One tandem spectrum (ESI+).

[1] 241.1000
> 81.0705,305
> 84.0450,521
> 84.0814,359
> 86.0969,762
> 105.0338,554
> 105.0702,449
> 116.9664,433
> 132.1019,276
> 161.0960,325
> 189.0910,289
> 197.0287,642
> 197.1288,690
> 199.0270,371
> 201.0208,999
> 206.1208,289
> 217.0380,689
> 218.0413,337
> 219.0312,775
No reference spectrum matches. No formula scored well. Small ions: 105.0702 C8H9+, 86.0969 C5H12N+, 84.0814 C5H10N+, 84.0450 C4H6NO+, 81.0705 C6H9+. Commonly read as 86.0969 (leucine or isoleucine immonium), 84.0814 (lysine or pipecolate immonium), 84.0450 (glutamate or glutamine fragment), though other structures fit. RT = 1.7 min

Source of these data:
Source given for the study: Homo sapiens
MS platform: Q Exactive
Preparation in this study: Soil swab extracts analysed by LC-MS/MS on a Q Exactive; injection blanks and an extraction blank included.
Health: post rupture
Setting: pine forest
Time: 18 days since placement
Material: soil beneath corpse left hip
Treatment: corpse decomposition
Dataset: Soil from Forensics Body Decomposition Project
